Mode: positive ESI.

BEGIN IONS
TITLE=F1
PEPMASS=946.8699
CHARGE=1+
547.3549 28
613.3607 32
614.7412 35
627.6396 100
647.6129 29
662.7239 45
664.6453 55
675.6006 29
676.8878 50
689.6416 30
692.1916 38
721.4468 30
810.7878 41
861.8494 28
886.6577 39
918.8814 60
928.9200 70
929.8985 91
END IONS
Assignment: Best ion formula, uncertain: C60H116NO6+. RT = 4138 s

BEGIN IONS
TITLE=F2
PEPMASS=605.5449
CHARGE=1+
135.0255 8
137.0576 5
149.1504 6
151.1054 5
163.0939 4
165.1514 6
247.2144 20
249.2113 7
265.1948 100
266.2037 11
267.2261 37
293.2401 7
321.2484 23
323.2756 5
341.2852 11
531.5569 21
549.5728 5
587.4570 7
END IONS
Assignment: Composition C39H73O4+; not identified further. This scan alone may not settle the call. RT = 4092 s

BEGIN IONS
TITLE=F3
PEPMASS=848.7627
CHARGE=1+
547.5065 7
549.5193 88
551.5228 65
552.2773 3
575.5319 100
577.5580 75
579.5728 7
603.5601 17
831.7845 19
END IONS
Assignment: Composition C53H102NO6+; not identified further. This scan alone may not settle the call. RT = 4107 s

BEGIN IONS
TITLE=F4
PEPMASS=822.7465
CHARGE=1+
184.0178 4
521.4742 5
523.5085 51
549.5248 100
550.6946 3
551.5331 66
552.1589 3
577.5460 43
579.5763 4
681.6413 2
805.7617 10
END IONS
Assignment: Composition C51H100NO6+; not identified further. This scan alone may not settle the call. RT = 4114 s

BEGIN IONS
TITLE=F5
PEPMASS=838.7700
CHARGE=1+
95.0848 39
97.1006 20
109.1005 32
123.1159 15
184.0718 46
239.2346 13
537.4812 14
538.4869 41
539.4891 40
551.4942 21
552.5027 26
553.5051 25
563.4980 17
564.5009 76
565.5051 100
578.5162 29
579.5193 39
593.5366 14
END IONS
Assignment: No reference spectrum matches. Formula: undetermined. Low-mass fragments fit 123.1159 C9H15+, 109.1005 C8H13+, 97.1006 C7H13+, 95.0848 C7H11+. RT = 4108 s

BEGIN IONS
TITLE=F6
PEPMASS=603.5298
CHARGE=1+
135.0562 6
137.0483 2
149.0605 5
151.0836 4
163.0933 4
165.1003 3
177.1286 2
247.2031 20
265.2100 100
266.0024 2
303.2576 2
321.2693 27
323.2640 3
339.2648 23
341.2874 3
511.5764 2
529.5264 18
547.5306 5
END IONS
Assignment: Best ion formula, uncertain: C39H71O4+. This scan alone may not settle the call. RT = 4120 s

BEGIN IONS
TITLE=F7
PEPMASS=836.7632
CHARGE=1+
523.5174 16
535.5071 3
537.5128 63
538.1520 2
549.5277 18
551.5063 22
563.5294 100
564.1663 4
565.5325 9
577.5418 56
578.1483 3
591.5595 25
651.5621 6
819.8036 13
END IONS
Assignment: Best ion formula, uncertain: C52H102NO6+. This scan alone may not settle the call. RT = 4098 s

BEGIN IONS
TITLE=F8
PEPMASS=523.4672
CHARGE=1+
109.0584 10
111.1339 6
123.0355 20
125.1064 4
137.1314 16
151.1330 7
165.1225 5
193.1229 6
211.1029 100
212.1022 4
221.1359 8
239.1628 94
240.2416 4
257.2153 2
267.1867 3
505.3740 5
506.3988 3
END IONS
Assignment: Composition C33H63O4+; not identified further. This scan alone may not settle the call. RT = 4085 s

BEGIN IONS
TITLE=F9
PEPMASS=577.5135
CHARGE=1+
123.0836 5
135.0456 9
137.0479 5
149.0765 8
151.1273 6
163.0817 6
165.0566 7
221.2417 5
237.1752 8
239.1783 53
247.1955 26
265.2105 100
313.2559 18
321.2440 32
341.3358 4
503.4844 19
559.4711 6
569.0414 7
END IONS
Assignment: Best ion formula, uncertain: C37H69O4+. This scan alone may not settle the call. RT = 4115 s

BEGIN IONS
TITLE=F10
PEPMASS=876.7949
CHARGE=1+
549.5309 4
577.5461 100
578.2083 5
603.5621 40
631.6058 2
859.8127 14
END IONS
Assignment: Best ion formula, uncertain: C55H106NO6+. This scan alone may not settle the call. RT = 4118 s

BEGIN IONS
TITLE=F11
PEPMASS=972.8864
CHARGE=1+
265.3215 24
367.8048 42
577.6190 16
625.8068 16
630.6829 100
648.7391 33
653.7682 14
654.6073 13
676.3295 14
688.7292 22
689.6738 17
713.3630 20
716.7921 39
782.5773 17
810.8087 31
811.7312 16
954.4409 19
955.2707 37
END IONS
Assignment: Composition C62H118NO6+; not identified further. RT = 4133 s

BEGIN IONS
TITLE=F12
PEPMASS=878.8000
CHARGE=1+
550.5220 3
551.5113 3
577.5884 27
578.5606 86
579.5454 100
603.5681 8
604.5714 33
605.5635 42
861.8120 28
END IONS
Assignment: Best ion formula, uncertain: C55H106NO6+. The selected precursor is its M+2 isotope peak. RT = 4121 s

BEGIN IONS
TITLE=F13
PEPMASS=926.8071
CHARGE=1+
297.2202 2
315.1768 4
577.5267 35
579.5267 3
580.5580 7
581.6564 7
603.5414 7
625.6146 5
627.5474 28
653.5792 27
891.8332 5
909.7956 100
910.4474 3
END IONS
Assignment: Best ion formula, uncertain: C59H108NO6+. This scan alone may not settle the call. RT = 4104 s

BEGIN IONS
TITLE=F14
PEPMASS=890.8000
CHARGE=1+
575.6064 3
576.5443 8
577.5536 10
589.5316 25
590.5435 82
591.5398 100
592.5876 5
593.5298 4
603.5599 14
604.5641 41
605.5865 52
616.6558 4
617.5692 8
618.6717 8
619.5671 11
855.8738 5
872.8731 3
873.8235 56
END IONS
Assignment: Best ion formula, uncertain: C56H106NO6+. The selected precursor is its M+2 isotope peak. RT = 4101 s

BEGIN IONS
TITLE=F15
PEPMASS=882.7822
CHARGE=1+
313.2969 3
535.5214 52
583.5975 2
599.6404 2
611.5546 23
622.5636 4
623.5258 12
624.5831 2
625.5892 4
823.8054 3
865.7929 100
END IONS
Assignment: Best ion formula, uncertain: C57H104NO5+. This scan alone may not settle the call. RT = 4091 s

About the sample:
Organism: Homo sapiens
MS platform: LTQ Orbitrap Velos
Preparation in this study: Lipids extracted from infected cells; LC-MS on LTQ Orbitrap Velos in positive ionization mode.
Dose: MOI 5
Method: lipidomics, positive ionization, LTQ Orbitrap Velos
Treatment: icSARS-CoV delta ORF6 mutant infection
Strain: 2B4
Time: 72 h post-infection
Material: cells
Title: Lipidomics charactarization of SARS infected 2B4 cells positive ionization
